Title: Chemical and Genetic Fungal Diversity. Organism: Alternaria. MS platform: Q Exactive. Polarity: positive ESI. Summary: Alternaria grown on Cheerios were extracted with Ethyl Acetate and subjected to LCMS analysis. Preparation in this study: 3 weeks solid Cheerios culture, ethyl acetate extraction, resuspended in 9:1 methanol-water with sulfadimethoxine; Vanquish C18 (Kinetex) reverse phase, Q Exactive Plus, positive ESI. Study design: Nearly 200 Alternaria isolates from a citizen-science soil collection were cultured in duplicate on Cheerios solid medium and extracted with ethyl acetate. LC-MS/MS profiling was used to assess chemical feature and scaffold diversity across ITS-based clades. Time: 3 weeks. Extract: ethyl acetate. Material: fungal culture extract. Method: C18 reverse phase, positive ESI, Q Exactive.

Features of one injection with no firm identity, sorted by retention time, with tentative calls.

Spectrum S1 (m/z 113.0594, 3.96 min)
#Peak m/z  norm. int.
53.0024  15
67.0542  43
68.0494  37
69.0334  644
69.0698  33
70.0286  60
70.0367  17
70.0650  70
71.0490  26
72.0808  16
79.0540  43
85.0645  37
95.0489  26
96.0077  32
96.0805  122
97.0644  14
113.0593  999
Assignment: Fragments with one fitting formula: 85.0645 C5H9O+, 79.0540 C6H7+, 70.0286 C3H4NO+, 69.0698 C5H9+, 69.0334 C4H5O+, 68.0494 C4H6N+, 67.0542 C5H7+. Formula: undetermined. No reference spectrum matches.

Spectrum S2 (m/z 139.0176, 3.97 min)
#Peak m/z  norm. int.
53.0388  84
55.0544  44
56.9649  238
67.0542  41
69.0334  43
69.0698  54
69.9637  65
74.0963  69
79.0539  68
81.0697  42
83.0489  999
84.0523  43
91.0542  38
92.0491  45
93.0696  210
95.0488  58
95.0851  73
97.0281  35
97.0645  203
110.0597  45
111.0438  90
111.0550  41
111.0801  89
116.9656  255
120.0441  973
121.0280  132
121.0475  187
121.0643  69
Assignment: Probably not a sample metabolite as such: calcium adduct ion, CaC4H7N2O+. A better scan would help confirm this. Estimated probability 0.77.

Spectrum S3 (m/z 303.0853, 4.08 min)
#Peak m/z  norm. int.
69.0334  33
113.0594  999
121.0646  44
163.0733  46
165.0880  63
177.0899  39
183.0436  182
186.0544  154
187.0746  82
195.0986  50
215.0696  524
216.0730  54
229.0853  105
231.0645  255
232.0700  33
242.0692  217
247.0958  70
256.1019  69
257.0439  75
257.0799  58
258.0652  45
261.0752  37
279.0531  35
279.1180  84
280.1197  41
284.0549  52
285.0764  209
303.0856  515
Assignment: [M+H]+ of C16H14O6; a weak lead is COc1cc(C=O)cc(-c2cc(C=O)cc(OC)c2O)c1O or something close to it. Estimated probability 0.51.
Possible structures for C16H14O6 [M+H]+ (probability): 42% COc1cc(C=O)cc(-c2cc(C=O)cc(OC)c2O)c1O; 58% not listed
Peak assignments: 303.0856: C16H15O6+ precursor; 257.0799: C15H13O4+ (loss of CH2O2); 257.0439: C14H9O5+ (loss of C2H6O); 247.0958: C14H15O4+ (loss of C2O2); 231.0645: C13H11O4+ (loss of C3H4O2); 229.0853: C14H13O3+ (loss of C2H2O3); 215.0696: C13H11O3+ (loss of C3H4O3); 187.0746: C12H11O2+ (loss of C4H4O4); 183.0436: C12H7O2+ (loss of C4H8O4); 121.0646: C8H9O+ (loss of C8H6O5); 113.0594: C6H9O2+ (loss of C10H6O4)

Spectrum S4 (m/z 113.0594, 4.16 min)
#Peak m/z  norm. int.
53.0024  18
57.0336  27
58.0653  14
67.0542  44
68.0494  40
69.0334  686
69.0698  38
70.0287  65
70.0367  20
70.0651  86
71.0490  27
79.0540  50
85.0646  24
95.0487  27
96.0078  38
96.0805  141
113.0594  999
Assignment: Fragments with one fitting formula: 79.0540 C6H7+, 70.0287 C3H4NO+, 69.0698 C5H9+, 69.0334 C4H5O+, 68.0494 C4H6N+, 67.0542 C5H7+. Formula: undetermined. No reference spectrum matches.

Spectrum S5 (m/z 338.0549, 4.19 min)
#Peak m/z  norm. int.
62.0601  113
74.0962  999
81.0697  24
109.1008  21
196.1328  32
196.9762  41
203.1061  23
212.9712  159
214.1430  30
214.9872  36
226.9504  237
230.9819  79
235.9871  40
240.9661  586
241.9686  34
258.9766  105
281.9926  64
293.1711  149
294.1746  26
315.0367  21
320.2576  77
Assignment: Likely inorganic or metal-containing ion. A better scan would help confirm this. Estimated probability 0.78.

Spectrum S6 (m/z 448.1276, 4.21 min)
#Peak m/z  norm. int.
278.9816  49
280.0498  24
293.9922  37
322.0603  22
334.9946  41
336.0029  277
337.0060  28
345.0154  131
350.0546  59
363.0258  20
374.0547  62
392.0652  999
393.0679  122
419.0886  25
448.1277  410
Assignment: Likely metal adduct ion. Estimated probability 0.50.

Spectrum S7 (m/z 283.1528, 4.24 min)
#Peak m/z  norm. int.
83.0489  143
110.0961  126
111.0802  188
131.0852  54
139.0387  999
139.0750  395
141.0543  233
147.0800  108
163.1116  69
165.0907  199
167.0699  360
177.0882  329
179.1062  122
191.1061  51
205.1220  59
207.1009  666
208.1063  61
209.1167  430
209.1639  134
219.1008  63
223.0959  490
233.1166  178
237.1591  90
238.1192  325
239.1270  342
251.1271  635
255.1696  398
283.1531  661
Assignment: Ion C15H23O5+, likely [M+H]+ of C15H22O5; structure open. Estimated probability 0.81.
Peak assignments: 283.1531: C15H23O5+ precursor; 251.1271: C14H19O4+ (loss of CH4O); 239.1270: C13H19O4+ (loss of C2H4O); 238.1192: C13H18O4+•; 233.1166: C14H17O3+ (loss of CH6O2); 223.0959: C12H15O4+ (loss of C3H8O); 219.1008: C13H15O3+ (loss of C2H8O2); 209.1167: C12H17O3+ (loss of C3H6O2); 207.1009: C12H15O3+ (loss of C3H8O2); 205.1220: C13H17O2+ (loss of C2H6O3); 191.1061: C12H15O2+ (loss of C3H8O3); 179.1062: C11H15O2+ (loss of C4H8O3); 167.0699: C9H11O3+ (loss of C6H12O2); 165.0907: C10H13O2+ (loss of C5H10O3); 163.1116: C11H15O+ (loss of C4H8O4); 147.0800: C10H11O+ (loss of C5H12O4); 141.0543: C7H9O3+ (loss of C8H14O2); 139.0750: C8H11O2+ (loss of C7H12O3); 139.0387: C7H7O3+ (loss of C8H16O2); 131.0852: C10H11+ (loss of C5H12O5); 111.0802: C7H11O+ (loss of C8H12O4); 83.0489: C5H7O+

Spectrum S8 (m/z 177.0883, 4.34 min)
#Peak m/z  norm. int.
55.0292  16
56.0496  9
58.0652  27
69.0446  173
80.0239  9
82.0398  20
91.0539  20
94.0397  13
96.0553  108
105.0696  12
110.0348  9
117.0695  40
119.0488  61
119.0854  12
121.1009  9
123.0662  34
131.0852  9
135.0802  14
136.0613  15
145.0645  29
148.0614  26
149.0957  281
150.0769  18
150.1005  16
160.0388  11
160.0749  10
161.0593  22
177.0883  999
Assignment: Best ion formula, uncertain: C7H9N6+.

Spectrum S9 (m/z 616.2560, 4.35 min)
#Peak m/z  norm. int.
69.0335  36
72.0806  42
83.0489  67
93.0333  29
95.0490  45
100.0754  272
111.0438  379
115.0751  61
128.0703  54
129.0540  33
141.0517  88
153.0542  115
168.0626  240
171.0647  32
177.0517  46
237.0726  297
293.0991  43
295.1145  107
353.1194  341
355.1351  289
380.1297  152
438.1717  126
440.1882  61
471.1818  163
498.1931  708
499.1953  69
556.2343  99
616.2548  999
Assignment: Ion C26H43NNaO14+, likely [M+Na]+ of C26H43NO14; structure open. Another ion of the same compound would help confirm this. Estimated probability 0.76.
Peak assignments: 616.2548: C26H43NNaO14+ precursor; 556.2343: C24H39NNaO12+ (loss of C2H4O2); 498.1931: C21H33NNaO11+ (loss of C5H10O3); 471.1818: C20H32NaO11+ (loss of C6H11NO3); 440.1882: C19H31NNaO9+ (loss of C7H12O5); 438.1717: C19H29NNaO9+ (loss of C7H14O5); 380.1297: C16H23NNaO8+; 355.1351: C15H24NaO8+; 353.1194: C15H22NaO8+; 295.1145: C13H20NaO6+; 293.0991: C13H18NaO6+; 237.0726: C10H14NaO5+; 177.0517: C8H10NaO3+; 171.0647: C8H11O4+; 168.0626: C6H11NNaO3+; 153.0542: C8H9O3+; 141.0517: C5H10NaO3+; 129.0540: C6H9O3+; 128.0703: C6H10NO2+; 115.0751: C6H11O2+; 111.0438: C6H7O2+; 100.0754: C5H10NO+; 95.0490: C6H7O+; 93.0333: C6H5O+; 83.0489: C5H7O+; 72.0806: C4H10N+; 69.0335: C4H5O+

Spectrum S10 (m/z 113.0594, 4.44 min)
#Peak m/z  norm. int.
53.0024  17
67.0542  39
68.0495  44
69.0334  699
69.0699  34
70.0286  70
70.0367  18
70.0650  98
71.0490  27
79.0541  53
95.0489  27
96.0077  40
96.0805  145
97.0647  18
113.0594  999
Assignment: Fragments with one fitting formula: 79.0541 C6H7+, 70.0286 C3H4NO+, 69.0334 C4H5O+, 68.0495 C4H6N+, 67.0542 C5H7+. Formula: undetermined. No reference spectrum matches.

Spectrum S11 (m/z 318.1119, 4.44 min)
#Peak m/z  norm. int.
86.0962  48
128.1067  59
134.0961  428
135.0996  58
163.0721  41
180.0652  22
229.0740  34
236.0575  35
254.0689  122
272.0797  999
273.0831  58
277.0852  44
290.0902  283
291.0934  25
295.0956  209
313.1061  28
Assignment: Fragments with one fitting formula: 134.0961 C9H12N+, 128.1067 C7H14NO+. Formula: undetermined. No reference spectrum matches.

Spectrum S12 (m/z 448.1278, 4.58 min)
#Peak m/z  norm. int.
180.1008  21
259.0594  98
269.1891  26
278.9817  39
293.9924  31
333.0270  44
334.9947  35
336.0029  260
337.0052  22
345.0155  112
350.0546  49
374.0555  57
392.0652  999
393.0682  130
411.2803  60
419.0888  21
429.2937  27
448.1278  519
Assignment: Likely metal adduct ion. Estimated probability 0.50.

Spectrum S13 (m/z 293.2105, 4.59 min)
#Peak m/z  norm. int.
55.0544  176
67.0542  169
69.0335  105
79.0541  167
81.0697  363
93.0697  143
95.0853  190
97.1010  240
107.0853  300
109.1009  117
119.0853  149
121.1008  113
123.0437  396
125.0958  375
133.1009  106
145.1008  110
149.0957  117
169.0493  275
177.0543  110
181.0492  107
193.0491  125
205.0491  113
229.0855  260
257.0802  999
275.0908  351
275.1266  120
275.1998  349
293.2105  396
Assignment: Composition C18H29O3+; not identified further. Estimated probability 1.00.
Peak assignments: 293.2105: C18H29O3+ precursor; 275.1998: C18H27O2+ (loss of H2O); 149.0957: C10H13O+ (loss of C8H16O2); 145.1008: C11H13+ (loss of C7H16O3); 133.1009: C10H13+ (loss of C8H16O3); 125.0958: C8H13O+ (loss of C10H16O2); 123.0437: C7H7O2+ (loss of C11H22O); 121.1008: C9H13+ (loss of C9H16O3); 119.0853: C9H11+ (loss of C9H18O3); 109.1009: C8H13+ (loss of C10H16O3); 107.0853: C8H11+ (loss of C10H18O3); 97.1010: C7H13+ (loss of C11H16O3); 95.0853: C7H11+ (loss of C11H18O3); 93.0697: C7H9+; 81.0697: C6H9+; 79.0541: C6H7+; 69.0335: C4H5O+; 67.0542: C5H7+; 55.0544: C4H7+

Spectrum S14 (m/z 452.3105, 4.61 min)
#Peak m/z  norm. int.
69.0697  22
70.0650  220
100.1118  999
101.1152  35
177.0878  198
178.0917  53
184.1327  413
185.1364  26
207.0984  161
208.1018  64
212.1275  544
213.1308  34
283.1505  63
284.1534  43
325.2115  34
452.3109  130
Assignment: Ion C24H42N3O5+, likely [M+H]+ of C24H41N3O5; structure open. Class: Peptidomimetics. Estimated probability 0.80.
Peak assignments: 452.3109: C24H42N3O5+ precursor; 212.1275: C11H18NO3+; 184.1327: C10H18NO2+; 100.1118: C6H14N+; 70.0650: C4H8N+

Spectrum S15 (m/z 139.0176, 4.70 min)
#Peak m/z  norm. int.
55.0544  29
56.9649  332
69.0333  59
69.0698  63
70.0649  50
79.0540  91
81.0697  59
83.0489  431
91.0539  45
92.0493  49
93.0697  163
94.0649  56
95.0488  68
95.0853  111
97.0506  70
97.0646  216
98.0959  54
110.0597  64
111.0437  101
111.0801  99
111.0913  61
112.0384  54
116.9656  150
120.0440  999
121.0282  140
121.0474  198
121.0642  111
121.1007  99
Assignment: Probably not a sample metabolite as such: calcium adduct ion, CaC4H7N2O+. A better scan would help confirm this. Estimated probability 0.77.

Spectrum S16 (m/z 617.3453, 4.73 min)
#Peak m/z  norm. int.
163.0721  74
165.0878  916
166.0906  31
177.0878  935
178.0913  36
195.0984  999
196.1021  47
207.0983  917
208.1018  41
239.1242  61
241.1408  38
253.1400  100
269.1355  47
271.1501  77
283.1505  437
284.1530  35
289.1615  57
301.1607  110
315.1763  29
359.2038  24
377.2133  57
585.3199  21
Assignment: Best ion formula, uncertain: C23H45N12O8+. Estimated probability 0.60.
Possible structures for C23H44N12O8 [M+H]+ (probability): 21% COCN(COC)c1nc(NCNc2nc(N(COC)COC)nc(N(COC)COC)n2)nc(N(COC)COC)n1; 79% not listed
Peak assignments: 283.1505: C11H19N6O3+; 269.1355: C10H17N6O3+; 253.1400: C10H17N6O2+; 239.1242: C9H15N6O2+; 207.0983: C8H11N6O+; 195.0984: C7H11N6O+; 177.0878: C7H9N6+; 165.0878: C6H9N6+; 163.0721: C6H7N6+

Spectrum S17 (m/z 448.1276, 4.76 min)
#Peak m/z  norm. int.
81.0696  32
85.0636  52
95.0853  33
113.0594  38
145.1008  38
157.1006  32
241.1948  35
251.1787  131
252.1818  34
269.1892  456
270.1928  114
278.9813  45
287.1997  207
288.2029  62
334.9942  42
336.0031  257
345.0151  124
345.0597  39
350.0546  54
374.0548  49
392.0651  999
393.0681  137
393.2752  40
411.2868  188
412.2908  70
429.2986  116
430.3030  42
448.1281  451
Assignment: Likely metal adduct ion. Estimated probability 0.50.

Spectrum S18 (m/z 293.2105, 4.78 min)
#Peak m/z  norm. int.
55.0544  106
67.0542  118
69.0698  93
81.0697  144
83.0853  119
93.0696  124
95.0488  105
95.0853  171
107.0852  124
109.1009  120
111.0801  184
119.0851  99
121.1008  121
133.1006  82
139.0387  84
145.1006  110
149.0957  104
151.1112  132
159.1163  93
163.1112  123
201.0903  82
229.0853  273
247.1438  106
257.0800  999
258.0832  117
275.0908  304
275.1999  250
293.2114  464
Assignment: Composition C18H29O3+; not identified further. Estimated probability 0.98.
Peak assignments: 293.2114: C18H29O3+ precursor; 275.1999: C18H27O2+ (loss of H2O); 163.1112: C11H15O+ (loss of C7H14O2); 159.1163: C12H15+ (loss of C6H14O3); 151.1112: C10H15O+ (loss of C8H14O2); 149.0957: C10H13O+ (loss of C8H16O2); 145.1006: C11H13+ (loss of C7H16O3); 139.0387: C7H7O3+ (loss of C11H22); 133.1006: C10H13+ (loss of C8H16O3); 121.1008: C9H13+ (loss of C9H16O3); 119.0851: C9H11+ (loss of C9H18O3); 111.0801: C7H11O+ (loss of C11H18O2); 109.1009: C8H13+ (loss of C10H16O3); 107.0852: C8H11+ (loss of C10H18O3); 95.0853: C7H11+ (loss of C11H18O3); 95.0488: C6H7O+ (loss of C12H22O2); 93.0696: C7H9+; 83.0853: C6H11+; 81.0697: C6H9+; 69.0698: C5H9+; 67.0542: C5H7+; 55.0544: C4H7+

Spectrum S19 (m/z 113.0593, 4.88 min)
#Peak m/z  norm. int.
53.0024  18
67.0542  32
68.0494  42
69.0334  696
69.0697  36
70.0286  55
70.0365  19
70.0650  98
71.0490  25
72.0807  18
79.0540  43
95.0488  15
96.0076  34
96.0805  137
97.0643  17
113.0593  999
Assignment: Fragments with one fitting formula: 79.0540 C6H7+, 70.0286 C3H4NO+, 69.0697 C5H9+, 69.0334 C4H5O+, 68.0494 C4H6N+. Formula: undetermined. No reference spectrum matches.
